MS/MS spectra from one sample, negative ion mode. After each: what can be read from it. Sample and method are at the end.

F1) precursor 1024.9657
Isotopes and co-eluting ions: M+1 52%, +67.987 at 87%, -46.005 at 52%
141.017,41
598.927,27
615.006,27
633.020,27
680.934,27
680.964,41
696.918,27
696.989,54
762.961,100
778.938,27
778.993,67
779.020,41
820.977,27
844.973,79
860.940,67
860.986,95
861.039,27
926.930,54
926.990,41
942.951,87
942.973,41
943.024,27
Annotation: Neutral losses: H3PO4 to 926.990. Formula: undetermined. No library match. RT 327 s.

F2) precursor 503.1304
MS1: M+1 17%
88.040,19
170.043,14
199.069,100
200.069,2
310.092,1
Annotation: Small ions: 88.040 C3H6NO2-. Tentative formulas, best first: C23H23N2O11- (score 0.13, explains 100%). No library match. RT 331 s.

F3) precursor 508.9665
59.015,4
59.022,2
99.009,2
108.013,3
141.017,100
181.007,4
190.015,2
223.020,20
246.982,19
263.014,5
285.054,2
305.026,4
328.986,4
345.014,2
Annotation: Probably not a sample metabolite as such: salt cluster ion, C8H14N2O15Na4K-. RT 328 s.

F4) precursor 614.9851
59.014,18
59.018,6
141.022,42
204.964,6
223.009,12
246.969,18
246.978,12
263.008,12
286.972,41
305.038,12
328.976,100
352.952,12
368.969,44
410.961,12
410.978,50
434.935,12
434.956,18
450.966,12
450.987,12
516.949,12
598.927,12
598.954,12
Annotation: Reads as inorganic or metal-containing ion. RT 327 s.

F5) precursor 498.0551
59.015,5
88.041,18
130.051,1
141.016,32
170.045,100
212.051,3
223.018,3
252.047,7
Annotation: Small ions: 88.041 C3H6NO2-, 59.015 C2H3O2-. Formula: undetermined. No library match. RT 330 s.

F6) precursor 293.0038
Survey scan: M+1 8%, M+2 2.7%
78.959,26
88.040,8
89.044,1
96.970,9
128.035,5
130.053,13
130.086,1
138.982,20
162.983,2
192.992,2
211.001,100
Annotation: Tentative composition C7H14Cl2N2O4P-. The selected precursor is its M+2 isotope peak. RT 331 s.

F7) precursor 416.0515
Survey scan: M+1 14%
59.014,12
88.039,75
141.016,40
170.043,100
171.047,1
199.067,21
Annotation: Small ions: 88.039 C3H6NO2-, 59.014 C2H3O2-. Formula: undetermined. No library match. RT 331 s.

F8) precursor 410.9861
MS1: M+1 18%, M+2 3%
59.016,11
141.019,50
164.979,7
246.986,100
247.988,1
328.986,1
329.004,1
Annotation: Reads as inorganic or metal-containing ion. RT 324 s.

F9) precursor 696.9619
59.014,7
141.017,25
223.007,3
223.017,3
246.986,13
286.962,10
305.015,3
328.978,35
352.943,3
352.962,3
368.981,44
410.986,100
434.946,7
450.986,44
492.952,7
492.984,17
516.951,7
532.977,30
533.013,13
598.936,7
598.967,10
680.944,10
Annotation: Reads as inorganic or metal-containing ion. RT 325 s.

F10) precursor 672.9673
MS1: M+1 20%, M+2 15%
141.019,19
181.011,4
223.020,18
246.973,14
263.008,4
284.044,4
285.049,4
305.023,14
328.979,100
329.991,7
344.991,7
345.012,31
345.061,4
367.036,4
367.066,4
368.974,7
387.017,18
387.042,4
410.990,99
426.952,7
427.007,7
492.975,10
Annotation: Probably not a sample metabolite as such: salt cluster ion, C12H20N2O19Na6K-. RT 327 s.

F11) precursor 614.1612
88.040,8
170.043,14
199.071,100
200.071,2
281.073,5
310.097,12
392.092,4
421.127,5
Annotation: Small ions: 88.040 C3H6NO2-. Tentative formulas, best first: C22H32NO19- (score 0.11, explains 100%). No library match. RT 331 s.

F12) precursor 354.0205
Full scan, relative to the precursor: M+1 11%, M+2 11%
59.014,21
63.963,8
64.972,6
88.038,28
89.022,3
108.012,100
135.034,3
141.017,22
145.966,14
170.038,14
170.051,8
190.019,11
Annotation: Small ions: 59.014 C2H3O2-. Formula: undetermined. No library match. RT 329 s.

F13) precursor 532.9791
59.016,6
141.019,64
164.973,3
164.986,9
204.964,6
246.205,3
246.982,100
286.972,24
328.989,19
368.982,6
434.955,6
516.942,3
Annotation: Reads as inorganic or metal-containing ion. RT 325 s.

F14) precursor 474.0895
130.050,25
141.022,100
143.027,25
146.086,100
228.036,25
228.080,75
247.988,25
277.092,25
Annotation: Tentative formulas, best first: C29H17NO4P- (score 0.68, explains 100%). If right, neutral C29H18NO4P, [M-H]-. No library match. RT 328 s.

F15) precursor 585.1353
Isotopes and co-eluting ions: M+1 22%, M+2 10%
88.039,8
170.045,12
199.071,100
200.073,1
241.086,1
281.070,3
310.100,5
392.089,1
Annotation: Small ions: 88.039 C3H6NO2-. Tentative formulas, best first: C27H25N2O13- (score 0.13, explains 100%). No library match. RT 331 s.

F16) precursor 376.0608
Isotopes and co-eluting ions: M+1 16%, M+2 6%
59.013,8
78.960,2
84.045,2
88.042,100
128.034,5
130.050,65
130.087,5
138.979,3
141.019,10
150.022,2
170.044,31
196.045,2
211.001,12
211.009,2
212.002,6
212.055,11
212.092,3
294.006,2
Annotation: Small ions: 88.042 C3H6NO2-, 59.013 C2H3O2-. Formula: undetermined. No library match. RT 330 s.

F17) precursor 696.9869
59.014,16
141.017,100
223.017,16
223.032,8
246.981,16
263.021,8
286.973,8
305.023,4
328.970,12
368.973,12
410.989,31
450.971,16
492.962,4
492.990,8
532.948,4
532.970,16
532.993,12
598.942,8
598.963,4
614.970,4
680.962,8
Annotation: Reads as inorganic or metal-containing ion. A better scan would help confirm this. RT 323 s.

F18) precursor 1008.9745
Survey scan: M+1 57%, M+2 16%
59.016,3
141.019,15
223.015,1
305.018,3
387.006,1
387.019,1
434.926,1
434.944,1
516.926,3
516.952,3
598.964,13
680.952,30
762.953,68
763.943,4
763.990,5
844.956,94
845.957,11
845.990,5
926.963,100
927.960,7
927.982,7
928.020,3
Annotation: Probably not a sample metabolite as such: salt cluster ion, C22H36O26PNa8K2-. RT 325 s.

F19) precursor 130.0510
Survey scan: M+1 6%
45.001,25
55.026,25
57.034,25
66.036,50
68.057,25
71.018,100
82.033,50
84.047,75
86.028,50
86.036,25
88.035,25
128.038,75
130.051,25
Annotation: The ion is C5H8NO3-. Some main peaks are unassigned, so the spectrum may be mixed. RT 331 s.

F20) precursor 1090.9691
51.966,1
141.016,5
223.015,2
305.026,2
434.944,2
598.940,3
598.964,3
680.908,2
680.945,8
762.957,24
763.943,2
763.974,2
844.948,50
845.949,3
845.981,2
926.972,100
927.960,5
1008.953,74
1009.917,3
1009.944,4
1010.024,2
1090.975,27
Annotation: Probably not a sample metabolite as such: salt cluster ion, C24H39O28PNa9K2-. A better scan would help confirm this. RT 324 s.

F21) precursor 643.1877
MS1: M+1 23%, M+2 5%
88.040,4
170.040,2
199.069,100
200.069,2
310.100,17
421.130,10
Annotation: Tentative formulas, best first: C20H39N2O19S- (score 0.10, explains 100%). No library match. RT 331 s.

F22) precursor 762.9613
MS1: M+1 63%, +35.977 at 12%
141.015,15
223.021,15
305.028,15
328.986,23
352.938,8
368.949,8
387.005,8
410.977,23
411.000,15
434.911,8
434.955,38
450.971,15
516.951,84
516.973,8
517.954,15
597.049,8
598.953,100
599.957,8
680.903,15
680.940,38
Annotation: Probably not a sample metabolite as such: salt cluster ion, C16H27O20PNa5K2-. A better scan would help confirm this. RT 326 s.

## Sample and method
Source: Homo sapiens
Mass spectrometer: ABI Sciex 6600 TripleTOF
Preparation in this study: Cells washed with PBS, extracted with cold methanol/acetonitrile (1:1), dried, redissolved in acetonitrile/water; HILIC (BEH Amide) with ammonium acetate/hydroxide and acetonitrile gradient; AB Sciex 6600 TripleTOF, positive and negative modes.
Run details: material: Cultured cells; strain: PLC/PRF/5 (PLC) hepatocellular carcinoma cell line; genotype: circLARP2 knockout; chromatography: HILIC; ACQUITY UPLC BEH Amide (100 x 2.1mm,1.7um)
Title: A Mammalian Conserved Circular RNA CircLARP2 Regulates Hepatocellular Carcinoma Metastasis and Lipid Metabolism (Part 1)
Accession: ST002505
